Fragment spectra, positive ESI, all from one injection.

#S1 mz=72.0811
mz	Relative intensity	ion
72.0811	100	C4H10N+ (precursor)
57.0578	22
56.0581	3
56.0500	3
55.0548	76	C4H7+
What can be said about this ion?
Ion formula probably C4H10N+. Possibly formed in the source. Estimated probability 0.87. RT 139 s.

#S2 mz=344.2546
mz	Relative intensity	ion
245.1861	6	C12H25N2O3+
231.1705	4	C11H23N2O3+
227.1756	5	C12H23N2O2+
213.1602	22	C11H21N2O2+
199.1812	13	C11H23N2O+
186.1688	6
185.1654	55	C10H21N2O+
132.1023	4	C6H14NO2+
87.0999	5
86.0966	100	C5H12N+
72.0811	45	C4H10N+
What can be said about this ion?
Tentatively Val-Leu-Ile, CCC(C)C(NC(=O)C(CC(C)C)NC(=O)C(N)C(C)C)C(=O)O or a related isomer (C17H33N3O4, [M+H]+). Estimated probability 0.52. RT 143 s.
Chance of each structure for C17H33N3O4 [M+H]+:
Val-Ile-Ile, CCC(C)C(NC(=O)C(NC(=O)C(N)C(C)C)C(C)CC)C(=O)O (0.06)
Val-Ile-Leu, CCC(C)C(NC(=O)C(N)C(C)C)C(=O)NC(CC(C)C)C(=O)O (0.04)
Val-Leu-Ile, CCC(C)C(NC(=O)C(CC(C)C)NC(=O)C(N)C(C)C)C(=O)O (0.03)
something else (0.87)

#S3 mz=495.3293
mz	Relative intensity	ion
495.3294	11	C24H43N6O5+ (precursor)
364.2344	7	C18H30N5O3+
347.2270	4
346.2241	16	C18H28N5O2+
263.1393	9	C14H19N2O3+
252.1542	10
251.1505	71	C12H19N4O2+
224.1595	12
223.1556	100	C11H19N4O+
199.1815	6	C11H23N2O+
184.0739	14
178.1343	35	C10H16N3+
173.1287	5	C8H17N2O2+
138.0667	15	C6H8N3O+
136.0763	12	C8H10NO+
120.0811	17	C8H10N+
111.0748	5
110.0716	100	C5H8N3+
104.1072	11	C5H14NO+
86.0966	57	C5H12N+
72.0811	12	C4H10N+
70.0655	32	C4H8N+
Annotation?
Ion C24H43N6O5+, likely [M+H]+ of C24H42N6O5; structure open. Estimated probability 0.85. RT 143 s.

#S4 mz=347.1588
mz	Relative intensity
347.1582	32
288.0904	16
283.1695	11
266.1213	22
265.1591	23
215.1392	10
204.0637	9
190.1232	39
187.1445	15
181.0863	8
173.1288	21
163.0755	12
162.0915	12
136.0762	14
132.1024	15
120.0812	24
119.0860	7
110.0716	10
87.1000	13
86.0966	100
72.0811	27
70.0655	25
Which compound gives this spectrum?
Fragments with one fitting formula: 173.1288 C8H17N2O2+, 136.0762 C8H10NO+, 132.1024 C6H14NO2+, 120.0812 C8H10N+, 119.0860 C9H11+, 110.0716 C5H8N3+, 86.0966 C5H12N+, 72.0811 C4H10N+, 70.0655 C4H8N+. Possible markers: 120.0812 (phenylalanine immonium), 86.0966 (leucine or isoleucine immonium), 70.0655 (proline immonium). RT 144 s.

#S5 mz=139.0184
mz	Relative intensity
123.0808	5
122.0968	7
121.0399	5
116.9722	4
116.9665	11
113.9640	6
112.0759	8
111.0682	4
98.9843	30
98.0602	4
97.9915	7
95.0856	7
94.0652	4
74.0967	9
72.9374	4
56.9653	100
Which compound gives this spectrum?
Reads as inorganic or metal-containing ion. This scan alone may not settle the call. Estimated probability 0.77. RT 146 s.

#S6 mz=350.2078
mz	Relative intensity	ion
297.1858	4
269.1903	6
251.1798	4
219.1131	4	C12H15N2O2+
192.1219	3
191.1185	15	C11H15N2O+
185.1290	21	C9H17N2O2+
166.0866	14	C9H12NO2+
158.1369	9
157.1337	87	C8H17N2O+
136.0763	3
121.0845	3
120.0811	42	C8H10N+
115.0393	9	C5H7O3+
110.0715	4	C5H8N3+
95.0857	3
87.0999	5
86.0966	100	C5H12N+
84.0810	4
72.0811	8	C4H10N+
70.0655	9	C4H8N+
69.0702	3
Annotation?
Ion C18H28N3O4+, likely [M+H]+ of C18H27N3O4; structure open. Class: Polypeptides. Estimated probability 0.99. RT 146 s.
Chance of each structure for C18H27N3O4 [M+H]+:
Ala-Ile-Phe, CCC(C)C(NC(=O)C(C)N)C(=O)NC(Cc1ccccc1)C(=O)O (0.08)
Leu-Ala-Phe, CC(C)CC(N)C(=O)NC(C)C(=O)NC(Cc1ccccc1)C(=O)O (0.05)
something else (0.87)

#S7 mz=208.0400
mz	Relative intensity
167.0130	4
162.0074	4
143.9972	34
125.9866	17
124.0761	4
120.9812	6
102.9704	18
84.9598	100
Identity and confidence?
Reads as calcium adduct ion (CaC7H10N3O2+). Estimated probability 0.80. RT 148 s.

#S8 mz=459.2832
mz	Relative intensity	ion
245.1859	3
231.1704	11	C11H23N2O3+
229.1546	4
229.1184	13	C10H17N2O4+
215.1393	3
215.1029	4
201.1240	15	C9H17N2O3+
187.1082	5	C8H15N2O3+
185.1654	5	C10H21N2O+
183.1132	4	C9H15N2O2+
136.0763	5	C8H10NO+
132.1023	3
120.0811	7	C8H10N+
89.0598	5	C4H9O2+
87.0999	6
86.0965	100	C5H12N+
72.0811	34	C4H10N+
70.0654	12	C4H8N+
What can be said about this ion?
Ion formula probably C21H39N4O7+. Estimated probability 0.70. RT 148 s.

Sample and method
Sample origin: Mus musculus
Acquired on: Q-Exactive
Genotype: Apoe knockout
Material: feces
Dataset: ApoEKO IHC mousegut
MassIVE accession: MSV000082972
